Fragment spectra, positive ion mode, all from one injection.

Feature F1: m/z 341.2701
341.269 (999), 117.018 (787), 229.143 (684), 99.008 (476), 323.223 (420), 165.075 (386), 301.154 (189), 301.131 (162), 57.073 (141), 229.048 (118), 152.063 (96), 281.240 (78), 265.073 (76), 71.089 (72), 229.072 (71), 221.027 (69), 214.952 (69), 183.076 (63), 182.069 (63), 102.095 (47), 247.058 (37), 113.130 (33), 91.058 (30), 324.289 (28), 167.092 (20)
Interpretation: Likely Bis(2-ethylhexyl), CCCCC(CC)COC(=O)C=CC(=O)OCC(CC)CCCC (C20H36O4, [M+H]+). This scan alone may not settle the call. Estimated probability 0.73. RT = 3.4 min.
Ranked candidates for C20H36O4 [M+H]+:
0.73 Bis(2-ethylhexyl), CCCCC(CC)COC(=O)C=CC(=O)OCC(CC)CCCC
0.27 not listed
Peaks:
m/z 99.008 C4H3O3+
m/z 117.018 C4H5O4+
m/z 229.143 C12H21O4+ from *OC(=O)C=CC(=O)OCC(CC)CCCC
m/z 341.269 precursor

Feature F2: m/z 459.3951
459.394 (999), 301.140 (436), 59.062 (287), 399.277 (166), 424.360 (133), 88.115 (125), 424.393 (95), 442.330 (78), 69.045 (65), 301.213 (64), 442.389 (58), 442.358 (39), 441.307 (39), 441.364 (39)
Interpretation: Precursor loses H2O + NH3 to 424.360. Low-mass fragments fit 69.045 C3H5N2+. Formula: undetermined. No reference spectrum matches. RT = 3.5 min

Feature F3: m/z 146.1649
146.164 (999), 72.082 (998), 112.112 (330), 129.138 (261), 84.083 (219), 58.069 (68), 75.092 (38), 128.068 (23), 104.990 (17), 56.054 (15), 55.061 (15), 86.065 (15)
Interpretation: Tentative composition C7H20N3+. The call may need more than this one scan. Much of the strong signal is not assigned to this ion. RT = 3.5 min

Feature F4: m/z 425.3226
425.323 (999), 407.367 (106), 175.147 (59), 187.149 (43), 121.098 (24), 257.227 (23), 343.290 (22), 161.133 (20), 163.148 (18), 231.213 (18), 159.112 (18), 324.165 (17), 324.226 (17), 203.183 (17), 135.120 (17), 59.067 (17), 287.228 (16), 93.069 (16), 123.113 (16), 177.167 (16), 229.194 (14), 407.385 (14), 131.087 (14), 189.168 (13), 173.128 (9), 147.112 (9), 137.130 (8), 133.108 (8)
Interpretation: Ion formula C23H46NaO5+; adduct and structure open. This ion alone may not settle the call. RT = 3.5 min

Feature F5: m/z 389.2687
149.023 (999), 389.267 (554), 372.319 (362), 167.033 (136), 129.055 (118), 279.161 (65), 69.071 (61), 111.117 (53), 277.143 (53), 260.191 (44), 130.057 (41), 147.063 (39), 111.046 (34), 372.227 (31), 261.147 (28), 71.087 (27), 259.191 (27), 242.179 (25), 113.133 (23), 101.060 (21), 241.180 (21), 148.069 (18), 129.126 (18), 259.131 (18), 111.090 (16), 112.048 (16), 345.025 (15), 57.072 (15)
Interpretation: [M+H]+ of C24H36O4; a weak lead is 2-O-(2-cyclohexylethyl) 1-O-octyl benzene-1,2-dicarboxylate, CCCCCCCCOC(=O)c1ccccc1C(=O)OCCC1CCCCC1 or something close to it. Estimated probability 0.51. RT = 3.5 min.
Ranked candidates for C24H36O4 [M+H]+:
0.14 2-O-(2-cyclohexylethyl) 1-O-octyl benzene-1,2-dicarboxylate, CCCCCCCCOC(=O)c1ccccc1C(=O)OCCC1CCCCC1
0.11 2-[(E)-hexadec-7-enoxy]carbonylbenzoic acid, CCCCCCCCC=CCCCCCCOC(=O)c1ccccc1C(=O)O
0.75 not listed
Peaks:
m/z 111.117 C8H15+
m/z 129.055 C6H9O3+
m/z 149.023 C8H5O3+
m/z 167.033 C8H7O4+
m/z 277.143 C16H21O4+
m/z 389.267 precursor

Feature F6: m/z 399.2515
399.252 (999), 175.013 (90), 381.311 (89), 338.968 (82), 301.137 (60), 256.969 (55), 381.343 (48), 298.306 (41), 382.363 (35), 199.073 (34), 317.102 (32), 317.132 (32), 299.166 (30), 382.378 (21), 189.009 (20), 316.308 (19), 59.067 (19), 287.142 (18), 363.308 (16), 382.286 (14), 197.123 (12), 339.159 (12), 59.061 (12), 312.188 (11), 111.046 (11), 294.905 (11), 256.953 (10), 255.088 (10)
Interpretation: Tentative composition C23H36NaO4+. This scan alone may not settle the call. RT = 3.6 min

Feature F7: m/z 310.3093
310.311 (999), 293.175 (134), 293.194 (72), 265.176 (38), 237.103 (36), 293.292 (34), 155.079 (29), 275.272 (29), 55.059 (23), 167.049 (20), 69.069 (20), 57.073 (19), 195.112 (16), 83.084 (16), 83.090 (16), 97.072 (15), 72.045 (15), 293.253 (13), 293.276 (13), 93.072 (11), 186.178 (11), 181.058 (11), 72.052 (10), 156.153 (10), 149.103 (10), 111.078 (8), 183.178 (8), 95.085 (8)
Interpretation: Precursor loses H2O + NH3 to 275.272. Low-mass fragments fit 95.085 C7H11+, 72.045 C3H6NO+, 69.069 C5H9+. Formula: undetermined. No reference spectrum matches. RT = 3.6 min

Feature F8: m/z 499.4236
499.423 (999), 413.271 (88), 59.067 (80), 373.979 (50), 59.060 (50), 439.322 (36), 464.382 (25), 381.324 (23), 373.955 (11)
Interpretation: Tentative composition C32H55N2O2+. This ion alone may not settle the call. RT = 3.6 min

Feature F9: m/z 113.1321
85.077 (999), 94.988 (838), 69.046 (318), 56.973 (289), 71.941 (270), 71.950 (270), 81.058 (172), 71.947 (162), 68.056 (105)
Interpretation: Tentative composition C8H17+. RT = 3.7 min

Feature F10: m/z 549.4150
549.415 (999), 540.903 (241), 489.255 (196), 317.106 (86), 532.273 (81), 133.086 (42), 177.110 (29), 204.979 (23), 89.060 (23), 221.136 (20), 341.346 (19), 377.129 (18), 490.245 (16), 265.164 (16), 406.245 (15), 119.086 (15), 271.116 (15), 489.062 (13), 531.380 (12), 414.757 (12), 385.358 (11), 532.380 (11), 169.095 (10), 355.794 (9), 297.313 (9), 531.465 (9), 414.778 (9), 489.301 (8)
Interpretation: Low-mass fragments fit 119.086 C9H11+, 89.060 C4H9O2+. Formula: undetermined. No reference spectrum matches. RT = 3.7 min

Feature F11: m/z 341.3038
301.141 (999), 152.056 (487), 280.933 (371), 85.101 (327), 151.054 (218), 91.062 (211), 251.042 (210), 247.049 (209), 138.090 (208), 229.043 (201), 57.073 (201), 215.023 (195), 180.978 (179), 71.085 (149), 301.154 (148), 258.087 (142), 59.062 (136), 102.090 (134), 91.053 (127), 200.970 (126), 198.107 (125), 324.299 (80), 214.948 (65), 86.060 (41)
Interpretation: Low-mass fragments fit 85.101 C6H13+, 71.085 C5H11+. Formula: undetermined. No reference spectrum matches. RT = 3.7 min

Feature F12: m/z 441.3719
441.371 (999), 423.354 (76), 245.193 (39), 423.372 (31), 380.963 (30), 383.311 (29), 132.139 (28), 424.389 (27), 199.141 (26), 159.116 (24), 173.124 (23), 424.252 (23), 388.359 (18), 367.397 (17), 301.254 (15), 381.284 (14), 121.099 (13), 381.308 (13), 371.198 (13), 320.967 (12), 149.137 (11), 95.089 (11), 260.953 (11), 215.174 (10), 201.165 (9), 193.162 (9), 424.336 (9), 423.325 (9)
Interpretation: Tentative composition C30H49O2+. RT = 3.8 min

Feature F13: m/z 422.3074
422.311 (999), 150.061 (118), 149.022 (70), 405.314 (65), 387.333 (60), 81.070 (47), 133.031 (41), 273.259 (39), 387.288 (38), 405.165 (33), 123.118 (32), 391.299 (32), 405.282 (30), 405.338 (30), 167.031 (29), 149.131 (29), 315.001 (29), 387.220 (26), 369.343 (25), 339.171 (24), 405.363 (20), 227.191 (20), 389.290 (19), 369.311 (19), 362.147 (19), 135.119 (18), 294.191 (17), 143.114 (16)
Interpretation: Precursor loses NH3 to 405.282. Low-mass fragments fit 123.118 C9H15+, 81.070 C6H9+. Formula: undetermined. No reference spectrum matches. RT = 3.8 min

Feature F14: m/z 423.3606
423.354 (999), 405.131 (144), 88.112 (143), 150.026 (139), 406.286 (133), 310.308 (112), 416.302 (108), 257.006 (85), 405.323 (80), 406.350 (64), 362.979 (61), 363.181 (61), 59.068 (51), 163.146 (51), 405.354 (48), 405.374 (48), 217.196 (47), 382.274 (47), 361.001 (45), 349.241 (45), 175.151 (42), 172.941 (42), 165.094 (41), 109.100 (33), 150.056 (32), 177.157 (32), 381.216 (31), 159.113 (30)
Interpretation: Low-mass fragments fit 88.112 C5H14N+. Formula: undetermined. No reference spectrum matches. RT = 3.8 min

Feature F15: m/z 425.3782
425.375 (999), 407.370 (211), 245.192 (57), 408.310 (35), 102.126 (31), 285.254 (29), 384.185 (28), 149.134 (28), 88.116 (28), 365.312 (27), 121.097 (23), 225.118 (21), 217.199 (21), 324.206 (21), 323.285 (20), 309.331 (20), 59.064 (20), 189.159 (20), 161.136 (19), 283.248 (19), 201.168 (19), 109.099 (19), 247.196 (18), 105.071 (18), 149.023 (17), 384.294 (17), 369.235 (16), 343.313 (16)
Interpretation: Precursor loses H2O to 407.370. Low-mass fragments fit 121.097 C4H13N2O2+. Formula: undetermined. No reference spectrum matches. RT = 3.8 min

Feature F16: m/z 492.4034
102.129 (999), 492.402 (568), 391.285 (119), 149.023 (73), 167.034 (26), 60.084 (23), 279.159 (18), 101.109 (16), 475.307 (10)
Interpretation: Tentative composition C30H54NO4+. This scan alone may not settle the call. Estimated probability 0.80. RT = 4.1 min.
Peaks:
m/z 149.023 C8H5O3+
m/z 391.285 C24H39O4+
m/z 492.402 precursor

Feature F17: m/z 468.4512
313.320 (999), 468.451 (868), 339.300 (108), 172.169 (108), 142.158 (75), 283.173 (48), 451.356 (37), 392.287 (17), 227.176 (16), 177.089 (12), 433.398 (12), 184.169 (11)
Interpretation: Tentative composition C28H58N3O2+. Class: Carboxylic acids and derivatives. Estimated probability 0.62. RT = 4.1 min.
Peaks:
m/z 142.158 C9H20N+
m/z 172.169 C10H22NO+
m/z 313.320 C19H41N2O+
m/z 339.300 C20H39N2O2+
m/z 468.451 precursor

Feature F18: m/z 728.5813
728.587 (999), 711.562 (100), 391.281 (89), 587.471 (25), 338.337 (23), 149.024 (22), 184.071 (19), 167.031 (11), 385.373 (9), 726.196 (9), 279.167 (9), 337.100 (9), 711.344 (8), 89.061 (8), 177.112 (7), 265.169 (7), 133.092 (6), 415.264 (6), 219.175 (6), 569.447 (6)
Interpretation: Tentative composition C38H82NO11+. This scan alone may not settle the call. RT = 4.2 min

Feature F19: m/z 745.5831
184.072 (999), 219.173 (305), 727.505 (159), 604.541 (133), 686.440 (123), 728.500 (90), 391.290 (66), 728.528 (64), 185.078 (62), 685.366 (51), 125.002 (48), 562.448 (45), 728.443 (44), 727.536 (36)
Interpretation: Formula candidates: C41H82N2O7P+, score 0.15. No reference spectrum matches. RT = 4.4 min

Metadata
Species: Homo sapiens
Study design: Lipidomics of HuH-7_Lok liver cells with stable overexpression of NAFLD-associated genes (TM6SF2 wild type and E167K variant) or antisense knockdown, grown in delipidated serum medium and loaded with oleic acid. The design compares variant and wild-type overexpression with vector controls, and knockdown with scrambled controls.
Strain: HuH-7_Lok
Time: 24 hours
Medium: delipidated serum DMEM
Method: positive mode QTOF
Dose: 200 uM
Treatment: BSA-oleic acid
Genotype: TM6SF2 wild type overexpression
Material: cells
Title: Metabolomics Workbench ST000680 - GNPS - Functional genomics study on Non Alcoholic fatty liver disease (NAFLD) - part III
Tags: Metabolomics Workbench, ST000680, MS analysis
